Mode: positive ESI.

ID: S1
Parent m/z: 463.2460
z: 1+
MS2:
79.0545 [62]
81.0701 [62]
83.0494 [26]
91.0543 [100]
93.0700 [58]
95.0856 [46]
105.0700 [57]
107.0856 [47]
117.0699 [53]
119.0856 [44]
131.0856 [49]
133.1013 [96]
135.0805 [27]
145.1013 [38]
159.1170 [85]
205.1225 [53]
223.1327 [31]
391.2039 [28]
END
Formula candidates: C22H40O8P+ (score 0.82, explains 100%); C27H36NaO5+ (score 0.09, explains 100%). Top candidate: [M+H]+ of C22H39O8P. If C22H40O8P+: fragments: 391.2039 C22H32O4P+, 223.1327 C13H19O3+, 205.1225 C13H17O2+, 159.1170 C12H15+, 145.1013 C11H13+, 135.0805 C9H11O+, 131.0856 C10H11+, 119.0856 C9H11+, 117.0699 C9H9+, 107.0856 C8H11+, 105.0700 C8H9+, 95.0856 C7H11+, 93.0700 C7H9+, 91.0543 C7H7+, 83.0494 C5H7O+, 81.0701 C6H9+, 79.0545 C6H7+. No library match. Retention 8.3 min.

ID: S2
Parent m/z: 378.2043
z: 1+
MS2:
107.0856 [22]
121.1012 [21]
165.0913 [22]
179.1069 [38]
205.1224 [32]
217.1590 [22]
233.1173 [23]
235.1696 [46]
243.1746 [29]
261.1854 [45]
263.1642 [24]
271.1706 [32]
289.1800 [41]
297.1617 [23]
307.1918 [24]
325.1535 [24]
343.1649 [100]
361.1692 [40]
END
Best ion formula, uncertain: C18H33ClNO5+. Retention 8.3 min.
Peak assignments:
- m/z 107.0856 C8H11+
- m/z 165.0913 C10H13O2+
- m/z 179.1069 C11H15O2+
- m/z 205.1224 C13H17O2+
- m/z 217.1590 C15H21O+
- m/z 235.1696 C15H23O2+
- m/z 243.1746 C17H23O+
- m/z 261.1854 C17H25O2+
- m/z 263.1642 C16H23O3+
- m/z 297.1617 C17H26ClO2+

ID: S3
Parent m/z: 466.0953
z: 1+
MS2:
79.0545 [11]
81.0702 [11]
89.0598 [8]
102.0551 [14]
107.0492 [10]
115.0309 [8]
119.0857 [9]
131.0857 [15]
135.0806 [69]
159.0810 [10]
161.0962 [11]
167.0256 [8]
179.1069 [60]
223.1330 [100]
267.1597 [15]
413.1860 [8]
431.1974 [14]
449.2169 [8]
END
Formula candidates: C13H25NO15P+ (score 0.69, explains 84%). If C13H25NO15P+: main product ions: 223.1330 C13H19O3+, 179.1069 C11H15O2+, 161.0962 C11H13O+, 159.0810 C11H11O+, 135.0806 C9H11O+, 131.0857 C10H11+, 119.0857 C9H11+, 107.0492 C7H7O+, 102.0551 C4H8NO2+, 89.0598 C4H9O2+, 81.0702 C6H9+, 79.0545 C6H7+. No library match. Retention 8.2 min.

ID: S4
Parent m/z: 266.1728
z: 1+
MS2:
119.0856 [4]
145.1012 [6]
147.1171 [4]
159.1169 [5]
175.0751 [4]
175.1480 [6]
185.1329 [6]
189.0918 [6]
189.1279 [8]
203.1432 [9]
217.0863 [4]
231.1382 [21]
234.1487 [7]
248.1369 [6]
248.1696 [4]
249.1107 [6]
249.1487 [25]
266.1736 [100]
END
Composition C13H25NNaO3+; not identified further. This ion alone may not settle the call. Retention 8.2 min.

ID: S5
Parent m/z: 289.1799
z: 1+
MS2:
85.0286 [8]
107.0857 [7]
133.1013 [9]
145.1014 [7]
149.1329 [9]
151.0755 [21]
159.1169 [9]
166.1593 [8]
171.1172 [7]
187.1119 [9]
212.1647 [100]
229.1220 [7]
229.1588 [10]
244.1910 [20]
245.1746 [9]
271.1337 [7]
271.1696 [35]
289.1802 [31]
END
Composition C18H25O3+; not identified further. Much of the strong signal is not assigned to this ion. Retention 8.1 min.

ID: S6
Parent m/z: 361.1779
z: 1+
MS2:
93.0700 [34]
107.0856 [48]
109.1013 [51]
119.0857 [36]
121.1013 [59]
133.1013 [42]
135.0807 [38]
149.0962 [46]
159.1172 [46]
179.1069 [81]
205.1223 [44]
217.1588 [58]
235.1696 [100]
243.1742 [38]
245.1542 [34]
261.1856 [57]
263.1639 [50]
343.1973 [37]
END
Best ion formula, uncertain: C18H30ClO5+. This ion alone may not settle the call. Retention 8.3 min.
Peak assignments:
- m/z 93.0700 C7H9+
- m/z 107.0856 C8H11+
- m/z 109.1013 C8H13+
- m/z 119.0857 C9H11+
- m/z 135.0807 C9H11O+
- m/z 149.0962 C10H13O+
- m/z 159.1172 C12H15+
- m/z 179.1069 C11H15O2+
- m/z 217.1588 C15H21O+
- m/z 235.1696 C15H23O2+
- m/z 243.1742 C17H23O+
- m/z 245.1542 C16H21O2+
- m/z 261.1856 C17H25O2+
- m/z 263.1639 C16H23O3+

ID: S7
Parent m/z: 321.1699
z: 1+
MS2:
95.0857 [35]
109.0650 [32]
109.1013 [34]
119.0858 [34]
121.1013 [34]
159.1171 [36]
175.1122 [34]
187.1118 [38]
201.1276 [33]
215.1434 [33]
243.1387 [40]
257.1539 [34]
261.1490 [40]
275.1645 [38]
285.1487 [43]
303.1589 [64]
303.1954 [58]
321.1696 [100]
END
Likely formula C18H24O5 ([M+H]+, ion C18H25O5+). Retention 8.2 min.
Peak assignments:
- m/z 95.0857 C7H11+
- m/z 109.0650 C7H9O+
- m/z 109.1013 C8H13+
- m/z 119.0858 C9H11+
- m/z 159.1171 C12H15+
- m/z 175.1122 C12H15O+
- m/z 187.1118 C13H15O+
- m/z 201.1276 C14H17O+
- m/z 215.1434 C15H19O+
- m/z 243.1387 C16H19O2+
- m/z 257.1539 C17H21O2+
- m/z 261.1490 C16H21O3+
- m/z 275.1645 C17H23O3+
- m/z 285.1487 C18H21O3+
- m/z 303.1589 C18H23O4+
- m/z 321.1696 precursor

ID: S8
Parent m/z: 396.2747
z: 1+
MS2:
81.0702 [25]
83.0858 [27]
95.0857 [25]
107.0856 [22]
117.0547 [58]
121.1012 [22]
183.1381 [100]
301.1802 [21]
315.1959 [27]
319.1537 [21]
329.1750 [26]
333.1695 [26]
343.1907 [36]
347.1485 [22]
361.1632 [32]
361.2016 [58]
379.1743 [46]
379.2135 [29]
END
Likely formula C22H34O5 ([M+NH4]+, ion C22H38NO5+). Retention 8.3 min.
Peak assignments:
- m/z 81.0702 C6H9+
- m/z 83.0858 C6H11+
- m/z 95.0857 C7H11+
- m/z 107.0856 C8H11+
- m/z 117.0547 C5H9O3+
- m/z 183.1381 C11H19O2+
- m/z 301.1802 C19H25O3+
- m/z 315.1959 C20H27O3+

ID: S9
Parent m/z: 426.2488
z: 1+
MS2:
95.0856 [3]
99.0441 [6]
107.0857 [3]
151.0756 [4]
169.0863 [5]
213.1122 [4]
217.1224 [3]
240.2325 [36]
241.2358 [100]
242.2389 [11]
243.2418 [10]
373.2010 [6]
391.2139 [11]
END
Composition C22H36NO7+; not identified further. A better scan would help confirm this. Retention 8.3 min.

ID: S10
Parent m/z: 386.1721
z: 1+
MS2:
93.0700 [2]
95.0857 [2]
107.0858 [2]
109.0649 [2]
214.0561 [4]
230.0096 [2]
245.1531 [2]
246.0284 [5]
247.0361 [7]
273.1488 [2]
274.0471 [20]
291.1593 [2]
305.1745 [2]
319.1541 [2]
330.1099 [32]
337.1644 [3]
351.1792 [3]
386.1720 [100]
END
Losses from the precursor: C4H8 to 330.1099. Small ions: 109.0649 C7H9O+, 107.0858 C8H11+, 95.0857 C7H11+, 93.0700 C7H9+. Formula: undetermined. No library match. Retention 8.2 min.

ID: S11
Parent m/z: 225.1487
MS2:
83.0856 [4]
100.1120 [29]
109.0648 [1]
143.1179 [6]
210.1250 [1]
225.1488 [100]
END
Composition C13H21O3+; not identified further. A better scan would help confirm this. Retention 8.4 min.

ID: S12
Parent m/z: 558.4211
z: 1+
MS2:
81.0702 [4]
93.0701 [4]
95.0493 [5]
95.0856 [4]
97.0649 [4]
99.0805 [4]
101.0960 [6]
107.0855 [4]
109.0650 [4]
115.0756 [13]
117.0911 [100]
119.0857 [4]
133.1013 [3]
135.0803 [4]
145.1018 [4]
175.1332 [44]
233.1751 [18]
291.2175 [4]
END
Tentatively PPG (9), CC(O)COC(C)COC(C)COC(C)COC(C)COC(C)COC(C)COC(C)COC(C)CO (C27H56O10, [M+NH4]+). Class: Organooxygen compounds. Retention 8.3 min.
Structure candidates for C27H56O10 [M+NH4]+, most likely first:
- PPG (9), CC(O)COC(C)COC(C)COC(C)COC(C)COC(C)COC(C)COC(C)COC(C)CO 0.64
- something else 0.36
Peak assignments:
- m/z 93.0701 C7H9+
- m/z 95.0493 C6H7O+
- m/z 95.0856 C7H11+
- m/z 99.0805 C6H11O+
- m/z 101.0960 C6H13O+
- m/z 107.0855 C8H11+
- m/z 115.0756 C6H11O2+
- m/z 117.0911 C6H13O2+
- m/z 135.0803 C9H11O+
- m/z 145.1018 C11H13+
- m/z 175.1332 C9H19O3+
- m/z 233.1751 C12H25O4+

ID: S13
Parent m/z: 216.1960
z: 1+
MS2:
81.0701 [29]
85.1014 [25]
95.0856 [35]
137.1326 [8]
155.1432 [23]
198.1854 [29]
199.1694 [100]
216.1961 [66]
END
Tentatively NAE 10:0, CCCCCCCCCC(=O)NCCO or a related isomer (C12H25NO2, [M+H]+). Class: Organonitrogen compounds. Retention 8.3 min.
Structure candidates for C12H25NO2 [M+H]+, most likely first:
- NAE 10:0, CCCCCCCCCC(=O)NCCO 0.39
- 2-aminoethyl decanoate, CCCCCCCCCC(=O)OCCN 0.07
- something else 0.54
Peak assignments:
- m/z 81.0701 C6H9+
- m/z 85.1014 C6H13+
- m/z 95.0856 C7H11+
- m/z 137.1326 C10H17+
- m/z 155.1432 C10H19O+
- m/z 198.1854 C12H24NO+
- m/z 199.1694 C12H23O2+
- m/z 216.1961 precursor

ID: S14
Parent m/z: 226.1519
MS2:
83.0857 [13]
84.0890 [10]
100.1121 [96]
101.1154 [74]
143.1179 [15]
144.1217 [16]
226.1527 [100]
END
Composition C13H21O3+; not identified further. The selected precursor is its M+1 isotope peak. Retention 8.4 min.

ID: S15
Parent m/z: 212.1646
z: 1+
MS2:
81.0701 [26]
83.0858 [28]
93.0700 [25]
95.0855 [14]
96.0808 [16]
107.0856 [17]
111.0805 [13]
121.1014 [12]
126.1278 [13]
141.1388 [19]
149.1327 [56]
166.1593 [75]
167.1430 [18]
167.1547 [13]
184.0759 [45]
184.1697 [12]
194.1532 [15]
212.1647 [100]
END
Losses from the precursor: H2O to 194.1532, CO to 184.1697, CH3NO to 167.1430, CH2O2 to 166.1593. Small ions: 167.1547 C10H19N2+, 167.1430 C11H19O+, 166.1593 C11H20N+, 149.1327 C11H17+, 141.1388 C8H17N2+, 126.1278 C8H16N+, 111.0805 C7H11O+, 107.0856 C8H11+, 96.0808 C6H10N+, 95.0855 C7H11+, 93.0700 C7H9+, 83.0858 C6H11+, 81.0701 C6H9+. Formula: undetermined. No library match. Retention 8.2 min.

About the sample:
Source given for the study: Ocean Environmental Samples
Instrument: Q Exactive
Study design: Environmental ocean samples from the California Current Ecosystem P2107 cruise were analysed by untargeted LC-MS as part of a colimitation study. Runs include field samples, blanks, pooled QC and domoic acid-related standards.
Method: Q Exactive
Project: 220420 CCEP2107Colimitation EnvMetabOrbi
